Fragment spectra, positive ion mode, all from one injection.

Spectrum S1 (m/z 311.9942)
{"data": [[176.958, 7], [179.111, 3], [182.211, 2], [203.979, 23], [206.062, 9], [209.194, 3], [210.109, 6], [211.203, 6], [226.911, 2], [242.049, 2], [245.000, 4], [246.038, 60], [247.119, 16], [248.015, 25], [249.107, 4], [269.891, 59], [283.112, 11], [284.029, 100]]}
Reads as inorganic or metal-containing ion. A better scan would help confirm this. Estimated probability 0.78. RT = 281 s Collision energy 35.

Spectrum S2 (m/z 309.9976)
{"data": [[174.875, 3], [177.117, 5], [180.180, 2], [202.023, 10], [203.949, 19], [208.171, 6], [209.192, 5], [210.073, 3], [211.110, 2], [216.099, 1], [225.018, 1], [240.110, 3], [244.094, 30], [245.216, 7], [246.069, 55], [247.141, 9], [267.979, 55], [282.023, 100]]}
Reads as inorganic or metal-containing ion. A better scan would help confirm this. Estimated probability 0.78. RT = 284 s Collision energy 35.

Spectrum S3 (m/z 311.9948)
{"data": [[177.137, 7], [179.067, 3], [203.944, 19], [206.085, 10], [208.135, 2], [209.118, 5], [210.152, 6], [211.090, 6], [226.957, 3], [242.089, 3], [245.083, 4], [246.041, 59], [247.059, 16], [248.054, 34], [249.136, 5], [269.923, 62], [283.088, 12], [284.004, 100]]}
Reads as inorganic or metal-containing ion. A better scan would help confirm this. Estimated probability 0.78. RT = 284 s Collision energy 35.

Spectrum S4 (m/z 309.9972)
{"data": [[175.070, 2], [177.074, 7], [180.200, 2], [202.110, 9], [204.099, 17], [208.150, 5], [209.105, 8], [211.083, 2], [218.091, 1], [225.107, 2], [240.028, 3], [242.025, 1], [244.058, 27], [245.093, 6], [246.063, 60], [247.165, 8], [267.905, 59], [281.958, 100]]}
Reads as inorganic or metal-containing ion. A better scan would help confirm this. Estimated probability 0.78. RT = 285 s Collision energy 35.

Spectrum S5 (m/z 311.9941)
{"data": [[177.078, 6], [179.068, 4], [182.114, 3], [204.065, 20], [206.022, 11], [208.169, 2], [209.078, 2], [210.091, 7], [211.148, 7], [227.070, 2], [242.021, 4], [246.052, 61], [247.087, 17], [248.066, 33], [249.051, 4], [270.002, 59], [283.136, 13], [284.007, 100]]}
Reads as inorganic or metal-containing ion. A better scan would help confirm this. Estimated probability 0.78. RT = 286 s Collision energy 35.

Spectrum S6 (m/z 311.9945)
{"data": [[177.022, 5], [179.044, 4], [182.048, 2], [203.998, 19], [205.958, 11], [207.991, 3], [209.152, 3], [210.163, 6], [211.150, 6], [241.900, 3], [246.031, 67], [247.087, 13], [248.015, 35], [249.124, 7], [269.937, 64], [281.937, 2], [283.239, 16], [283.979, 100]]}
Reads as inorganic or metal-containing ion. Estimated probability 0.80. RT = 288 s Collision energy 35.

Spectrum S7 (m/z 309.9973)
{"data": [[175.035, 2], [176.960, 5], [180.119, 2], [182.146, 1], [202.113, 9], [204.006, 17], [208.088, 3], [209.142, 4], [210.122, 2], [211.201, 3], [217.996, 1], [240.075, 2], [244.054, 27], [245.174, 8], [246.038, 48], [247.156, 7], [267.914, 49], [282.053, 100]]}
Reads as inorganic or metal-containing ion. A better scan would help confirm this. Estimated probability 0.78. RT = 289 s Collision energy 35.

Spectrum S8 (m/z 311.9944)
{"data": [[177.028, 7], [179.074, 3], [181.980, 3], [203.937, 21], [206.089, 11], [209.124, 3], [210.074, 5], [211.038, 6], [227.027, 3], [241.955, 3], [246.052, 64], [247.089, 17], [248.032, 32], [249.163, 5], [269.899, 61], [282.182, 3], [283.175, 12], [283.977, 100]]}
Reads as inorganic or metal-containing ion. A better scan would help confirm this. Estimated probability 0.78. RT = 289 s Collision energy 35.

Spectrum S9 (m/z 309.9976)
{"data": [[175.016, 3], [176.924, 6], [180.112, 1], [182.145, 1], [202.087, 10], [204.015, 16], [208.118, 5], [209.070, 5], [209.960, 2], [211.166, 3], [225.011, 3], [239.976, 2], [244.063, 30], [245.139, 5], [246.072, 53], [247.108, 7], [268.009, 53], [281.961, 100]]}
Reads as inorganic or metal-containing ion. A better scan would help confirm this. Estimated probability 0.78. RT = 291 s Collision energy 35.

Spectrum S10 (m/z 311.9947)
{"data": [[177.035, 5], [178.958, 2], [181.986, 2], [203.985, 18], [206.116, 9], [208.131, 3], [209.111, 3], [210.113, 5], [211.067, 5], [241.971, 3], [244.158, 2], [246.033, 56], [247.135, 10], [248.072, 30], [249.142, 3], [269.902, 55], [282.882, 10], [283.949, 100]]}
Reads as inorganic or metal-containing ion. A better scan would help confirm this. Estimated probability 0.78. RT = 291 s Collision energy 35.

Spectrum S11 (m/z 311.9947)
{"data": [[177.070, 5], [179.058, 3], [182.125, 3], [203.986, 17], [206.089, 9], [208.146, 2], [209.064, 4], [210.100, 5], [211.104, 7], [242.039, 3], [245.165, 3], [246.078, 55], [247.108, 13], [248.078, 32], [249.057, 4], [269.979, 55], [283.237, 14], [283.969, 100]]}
Reads as inorganic or metal-containing ion. A better scan would help confirm this. Estimated probability 0.78. RT = 293 s Collision energy 35.

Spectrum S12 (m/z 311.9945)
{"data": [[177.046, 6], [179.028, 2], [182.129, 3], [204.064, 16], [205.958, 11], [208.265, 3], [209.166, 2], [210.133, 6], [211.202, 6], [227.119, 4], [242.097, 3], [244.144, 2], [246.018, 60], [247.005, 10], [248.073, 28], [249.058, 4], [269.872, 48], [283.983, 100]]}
Reads as inorganic or metal-containing ion. A better scan would help confirm this. Estimated probability 0.78. RT = 295 s Collision energy 35.

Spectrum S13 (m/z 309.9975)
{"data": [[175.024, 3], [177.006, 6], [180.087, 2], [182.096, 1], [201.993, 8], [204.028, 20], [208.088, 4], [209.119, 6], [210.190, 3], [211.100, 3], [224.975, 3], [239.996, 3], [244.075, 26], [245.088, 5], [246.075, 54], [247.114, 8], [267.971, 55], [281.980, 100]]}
Reads as inorganic or metal-containing ion. A better scan would help confirm this. Estimated probability 0.78. RT = 297 s Collision energy 35.

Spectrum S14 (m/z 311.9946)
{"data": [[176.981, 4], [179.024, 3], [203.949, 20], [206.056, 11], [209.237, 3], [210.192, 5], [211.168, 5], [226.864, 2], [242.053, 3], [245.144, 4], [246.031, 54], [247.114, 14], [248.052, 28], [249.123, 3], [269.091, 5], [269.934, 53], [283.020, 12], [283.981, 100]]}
Reads as inorganic or metal-containing ion. A better scan would help confirm this. Estimated probability 0.78. RT = 298 s Collision energy 35.

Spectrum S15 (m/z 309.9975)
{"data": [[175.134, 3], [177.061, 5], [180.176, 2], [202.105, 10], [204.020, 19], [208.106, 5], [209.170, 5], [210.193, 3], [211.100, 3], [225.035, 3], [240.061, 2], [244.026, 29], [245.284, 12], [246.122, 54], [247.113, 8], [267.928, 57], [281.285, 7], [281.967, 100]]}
Reads as inorganic or metal-containing ion. A better scan would help confirm this. Estimated probability 0.78. RT = 299 s Collision energy 35.

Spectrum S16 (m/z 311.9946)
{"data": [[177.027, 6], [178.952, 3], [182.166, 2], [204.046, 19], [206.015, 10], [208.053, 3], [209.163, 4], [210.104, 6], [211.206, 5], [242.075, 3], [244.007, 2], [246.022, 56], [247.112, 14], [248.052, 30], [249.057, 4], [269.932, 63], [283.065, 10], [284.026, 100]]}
Reads as inorganic or metal-containing ion. A better scan would help confirm this. Estimated probability 0.78. RT = 300 s Collision energy 35.

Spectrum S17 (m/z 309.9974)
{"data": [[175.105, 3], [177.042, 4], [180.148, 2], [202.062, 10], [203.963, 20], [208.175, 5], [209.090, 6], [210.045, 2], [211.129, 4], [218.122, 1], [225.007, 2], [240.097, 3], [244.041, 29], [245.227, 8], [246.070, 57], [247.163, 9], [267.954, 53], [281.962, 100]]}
Reads as inorganic or metal-containing ion. A better scan would help confirm this. Estimated probability 0.78. RT = 301 s Collision energy 35.

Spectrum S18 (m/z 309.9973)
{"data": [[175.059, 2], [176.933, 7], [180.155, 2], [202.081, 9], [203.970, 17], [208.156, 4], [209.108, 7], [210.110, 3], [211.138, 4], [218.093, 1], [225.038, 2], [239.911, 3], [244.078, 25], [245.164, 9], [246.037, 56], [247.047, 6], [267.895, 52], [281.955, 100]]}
Reads as inorganic or metal-containing ion. A better scan would help confirm this. Estimated probability 0.78. RT = 302 s Collision energy 35.

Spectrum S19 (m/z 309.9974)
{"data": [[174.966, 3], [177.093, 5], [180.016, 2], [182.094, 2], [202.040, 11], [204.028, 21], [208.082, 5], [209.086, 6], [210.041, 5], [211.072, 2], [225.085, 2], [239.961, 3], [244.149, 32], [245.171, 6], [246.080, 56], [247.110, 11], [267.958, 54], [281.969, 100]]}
Reads as inorganic or metal-containing ion. A better scan would help confirm this. Estimated probability 0.78. RT = 304 s Collision energy 35.

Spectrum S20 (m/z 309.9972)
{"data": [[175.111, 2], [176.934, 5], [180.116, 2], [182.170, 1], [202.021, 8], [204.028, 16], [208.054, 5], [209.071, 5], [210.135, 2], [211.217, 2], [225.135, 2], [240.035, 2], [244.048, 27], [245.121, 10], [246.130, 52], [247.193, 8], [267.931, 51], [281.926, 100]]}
Reads as inorganic or metal-containing ion. Estimated probability 0.80. RT = 306 s Collision energy 35.

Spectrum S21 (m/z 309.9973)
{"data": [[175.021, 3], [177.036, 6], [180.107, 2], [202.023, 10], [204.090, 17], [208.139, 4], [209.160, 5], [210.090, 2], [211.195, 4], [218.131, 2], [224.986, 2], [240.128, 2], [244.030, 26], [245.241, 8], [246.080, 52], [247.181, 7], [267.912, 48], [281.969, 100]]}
Reads as inorganic or metal-containing ion. A better scan would help confirm this. Estimated probability 0.78. RT = 310 s Collision energy 35.

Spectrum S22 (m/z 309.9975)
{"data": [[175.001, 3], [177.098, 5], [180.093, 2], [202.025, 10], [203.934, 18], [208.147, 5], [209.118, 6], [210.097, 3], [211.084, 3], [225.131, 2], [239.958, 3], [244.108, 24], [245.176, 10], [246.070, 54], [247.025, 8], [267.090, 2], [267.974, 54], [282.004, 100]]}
Reads as inorganic or metal-containing ion. A better scan would help confirm this. Estimated probability 0.78. RT = 312 s Collision energy 35.

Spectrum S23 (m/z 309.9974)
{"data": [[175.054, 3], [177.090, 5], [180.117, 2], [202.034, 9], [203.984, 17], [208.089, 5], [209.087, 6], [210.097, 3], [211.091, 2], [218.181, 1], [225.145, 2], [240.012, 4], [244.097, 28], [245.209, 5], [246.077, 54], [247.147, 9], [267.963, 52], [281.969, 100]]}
Reads as inorganic or metal-containing ion. A better scan would help confirm this. Estimated probability 0.78. RT = 314 s Collision energy 35.

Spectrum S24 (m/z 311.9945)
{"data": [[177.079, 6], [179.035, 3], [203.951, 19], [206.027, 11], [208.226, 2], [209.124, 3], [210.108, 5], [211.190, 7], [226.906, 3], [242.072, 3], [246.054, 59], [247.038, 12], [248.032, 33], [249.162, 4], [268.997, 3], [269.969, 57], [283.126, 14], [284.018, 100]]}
Reads as inorganic or metal-containing ion. A better scan would help confirm this. Estimated probability 0.78. RT = 315 s Collision energy 35.

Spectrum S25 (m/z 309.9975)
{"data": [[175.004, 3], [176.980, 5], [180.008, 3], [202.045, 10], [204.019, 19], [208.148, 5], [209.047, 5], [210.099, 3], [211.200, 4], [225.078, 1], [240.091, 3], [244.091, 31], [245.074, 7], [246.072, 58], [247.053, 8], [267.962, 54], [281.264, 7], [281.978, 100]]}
Reads as inorganic or metal-containing ion. A better scan would help confirm this. Estimated probability 0.78. RT = 316 s Collision energy 35.

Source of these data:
Source given for the study: Brassica oleracea var. capitata
Instrument: LTQ-FT (Thermo Fisher Scientific)
This injection: organism: Brassica oleracea var. capitata; cultivar: Kanroku; tissue: leaf
Data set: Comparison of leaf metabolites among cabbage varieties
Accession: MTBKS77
